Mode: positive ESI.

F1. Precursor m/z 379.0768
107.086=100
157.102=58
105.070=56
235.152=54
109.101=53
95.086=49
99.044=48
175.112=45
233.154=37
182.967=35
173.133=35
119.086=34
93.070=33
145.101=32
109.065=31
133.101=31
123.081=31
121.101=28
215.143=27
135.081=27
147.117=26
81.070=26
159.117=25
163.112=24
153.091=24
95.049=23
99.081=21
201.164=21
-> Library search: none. Formula candidates: C16H20BrN4O2+ (85% of fragment height); C19H20ClO4S+ (89% of fragment height). Fragments with one fitting formula: 173.133 C13H17+, 163.112 C11H15O+, 159.117 C12H15+, 157.102 C12H13+, 153.091 C9H13O2+, 147.117 C11H15+, 145.101 C11H13+, 135.081 C9H11O+, 133.101 C10H13+, 119.086 C9H11+, 109.101 C8H13+, 109.065 C7H9O+, 107.086 C8H11+, 105.070 C8H9+, 99.081 C6H11O+, 99.044 C5H7O2+, 95.086 C7H11+, 95.049 C6H7O+, 93.070 C7H9+, 81.070 C6H9+. Retention time: 7.7 min.

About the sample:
Source given for the study: environmental samples
Acquired on: Q Exactive
Study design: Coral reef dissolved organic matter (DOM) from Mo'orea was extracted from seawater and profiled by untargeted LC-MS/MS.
Setting: coral reef, Mo'orea
Method: Q Exactive LC-MS/MS, PPL extract
Material: seawater DOM (PPL extract)
Data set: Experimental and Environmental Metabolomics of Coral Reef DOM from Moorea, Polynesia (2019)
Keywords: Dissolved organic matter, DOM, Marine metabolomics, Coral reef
